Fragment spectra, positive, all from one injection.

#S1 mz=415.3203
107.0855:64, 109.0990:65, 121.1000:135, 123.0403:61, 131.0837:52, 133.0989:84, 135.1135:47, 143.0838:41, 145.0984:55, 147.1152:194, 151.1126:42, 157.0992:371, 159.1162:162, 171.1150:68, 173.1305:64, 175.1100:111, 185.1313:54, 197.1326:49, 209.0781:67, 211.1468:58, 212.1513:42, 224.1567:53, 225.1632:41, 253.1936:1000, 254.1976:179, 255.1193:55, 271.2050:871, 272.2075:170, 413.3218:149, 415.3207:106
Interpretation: C27H43O3+; most likely C27H42O3 as [M+H]+. No structure assigned. This scan alone may not settle the call. RT = 374 s.
Peak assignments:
- 121.1000 = C9H13+
- 131.0837 = C10H11+
- 133.0989 = C10H13+
- 143.0838 = C11H11+
- 147.1152 = C11H15+
- 157.0992 = C12H13+
- 171.1150 = C13H15+
- 173.1305 = C13H17+
- 175.1100 = C12H15O+
- 185.1313 = C14H17+
- 211.1468 = C16H19+
- 253.1936 = C19H25+
- 415.3207 = precursor
Possible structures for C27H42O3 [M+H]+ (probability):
- diosgenin, CC1CCC2(OC1)OC1CC3C4CC=C5CC(O)CCC5(C)C4CCC3(C)C1C2C: 0.17
- Pseudodiosgenin, CC1=C(CCC(C)CO)OC2CC3C4CC=C5CC(O)CCC5(C)C4CCC3(C)C12: 0.04
- CC1CCC2(OC1)OC1CC3C4CC(O)C5CC=CCC5(C)C4CCC3(C)C1C2C: 0.03
- other: 0.76

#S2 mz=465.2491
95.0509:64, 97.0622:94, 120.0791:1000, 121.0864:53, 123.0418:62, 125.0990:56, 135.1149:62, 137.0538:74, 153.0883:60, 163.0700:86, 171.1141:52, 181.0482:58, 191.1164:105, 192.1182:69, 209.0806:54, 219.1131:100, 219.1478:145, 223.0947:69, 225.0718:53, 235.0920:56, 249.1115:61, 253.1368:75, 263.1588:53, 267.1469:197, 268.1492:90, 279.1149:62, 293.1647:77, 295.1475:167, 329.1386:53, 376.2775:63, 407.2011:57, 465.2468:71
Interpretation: Small ions: 135.1149 C10H15+, 120.0791 C8H10N+. RT = 266 s

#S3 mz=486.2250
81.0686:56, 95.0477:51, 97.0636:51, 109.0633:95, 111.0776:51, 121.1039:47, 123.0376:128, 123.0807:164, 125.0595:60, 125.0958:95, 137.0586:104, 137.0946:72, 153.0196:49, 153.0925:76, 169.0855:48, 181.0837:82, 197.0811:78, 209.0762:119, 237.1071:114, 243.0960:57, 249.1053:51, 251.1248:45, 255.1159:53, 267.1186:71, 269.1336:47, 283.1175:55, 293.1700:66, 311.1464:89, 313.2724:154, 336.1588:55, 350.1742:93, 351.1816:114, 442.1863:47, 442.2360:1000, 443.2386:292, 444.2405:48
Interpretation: Best ion formula, uncertain: C28H33NNaO5+. Another ion of the same compound would help confirm this. RT = 320 s

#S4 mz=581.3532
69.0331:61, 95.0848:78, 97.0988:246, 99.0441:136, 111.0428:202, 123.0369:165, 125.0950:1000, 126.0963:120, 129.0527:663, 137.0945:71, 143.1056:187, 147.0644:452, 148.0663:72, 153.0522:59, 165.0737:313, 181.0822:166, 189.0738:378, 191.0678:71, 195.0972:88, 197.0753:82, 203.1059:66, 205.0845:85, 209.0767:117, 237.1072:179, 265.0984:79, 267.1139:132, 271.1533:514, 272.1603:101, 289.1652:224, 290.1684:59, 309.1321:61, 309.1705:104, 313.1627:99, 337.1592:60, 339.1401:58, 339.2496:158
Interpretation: Small ions: 143.1056 C8H15O2+, 95.0848 C7H11+, 69.0331 C4H5O+. RT = 284 s

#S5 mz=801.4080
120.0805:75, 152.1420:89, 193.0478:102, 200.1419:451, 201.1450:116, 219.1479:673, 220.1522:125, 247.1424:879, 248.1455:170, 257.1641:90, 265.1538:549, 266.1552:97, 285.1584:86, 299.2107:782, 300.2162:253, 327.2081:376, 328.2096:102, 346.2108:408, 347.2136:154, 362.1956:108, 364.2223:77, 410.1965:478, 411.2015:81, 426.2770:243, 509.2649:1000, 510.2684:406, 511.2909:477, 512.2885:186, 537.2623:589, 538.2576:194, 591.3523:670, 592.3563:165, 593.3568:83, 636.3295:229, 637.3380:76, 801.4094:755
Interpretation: Small ions: 152.1420 C10H18N+, 120.0805 C8H10N+. RT = 248 s

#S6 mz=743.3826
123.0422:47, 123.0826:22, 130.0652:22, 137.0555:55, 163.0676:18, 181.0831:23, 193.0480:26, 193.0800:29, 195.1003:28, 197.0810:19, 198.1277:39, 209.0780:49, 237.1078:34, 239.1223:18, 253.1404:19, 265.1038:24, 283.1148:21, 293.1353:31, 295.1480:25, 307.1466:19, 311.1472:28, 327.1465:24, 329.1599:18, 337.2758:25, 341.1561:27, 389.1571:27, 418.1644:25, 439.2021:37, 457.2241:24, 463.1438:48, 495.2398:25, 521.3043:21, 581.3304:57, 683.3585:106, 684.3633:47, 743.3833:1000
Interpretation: Precursor loses C2H4O2 to 683.3585. RT = 299 s

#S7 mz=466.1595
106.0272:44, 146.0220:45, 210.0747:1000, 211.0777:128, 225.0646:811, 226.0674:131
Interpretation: Formula candidates: C24H24N3O7+, score 0.46. RT = 241 s

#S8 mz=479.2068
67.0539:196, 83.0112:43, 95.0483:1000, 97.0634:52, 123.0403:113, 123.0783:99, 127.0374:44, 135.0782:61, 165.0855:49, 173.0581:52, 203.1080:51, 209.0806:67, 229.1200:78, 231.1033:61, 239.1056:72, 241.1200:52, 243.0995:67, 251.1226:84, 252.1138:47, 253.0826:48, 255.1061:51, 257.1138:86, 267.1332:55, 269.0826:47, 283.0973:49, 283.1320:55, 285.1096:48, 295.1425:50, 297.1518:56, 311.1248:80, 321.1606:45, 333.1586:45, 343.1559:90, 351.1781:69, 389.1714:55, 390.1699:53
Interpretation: Best ion formula, uncertain: C28H31O7+. RT = 269 s.
Peak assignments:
- 67.0539 = C5H7+
- 83.0112 = C4H3O2+
- 95.0483 = C6H7O+
- 97.0634 = C6H9O+
- 123.0783 = C8H11O+
- 127.0374 = C6H7O3+
- 135.0782 = C9H11O+
- 173.0581 = C11H9O2+
- 229.1200 = C15H17O2+
- 239.1056 = C16H15O2+
- 241.1200 = C16H17O2+
- 243.0995 = C15H15O3+
- 253.0826 = C16H13O3+
- 257.1138 = C16H17O3+
- 285.1096 = C17H17O4+
- 311.1248 = C19H19O4+
- 321.1606 = C25H21+
- 333.1586 = C26H21+
- 389.1714 = C25H25O4+ loss of C3H6O3
Possible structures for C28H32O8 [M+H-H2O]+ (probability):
- bisorbibutenolide, CC=CC=CC(=O)C1C(C2(C)OC(=O)C(C)=C2O)C2C(=C(O)C=CC=CC)C(=O)C1(C)C(=O)C2(C)O: 0.30
- other: 0.70

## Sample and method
Sample origin: Exophiala bonariae
Instrument: impact HD
Study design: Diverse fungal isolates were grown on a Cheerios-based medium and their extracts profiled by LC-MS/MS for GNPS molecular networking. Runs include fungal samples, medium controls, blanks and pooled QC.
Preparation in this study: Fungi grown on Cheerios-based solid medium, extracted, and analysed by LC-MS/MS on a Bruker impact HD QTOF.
Material: fungal culture extract
Medium: Cheerios-based medium
Title: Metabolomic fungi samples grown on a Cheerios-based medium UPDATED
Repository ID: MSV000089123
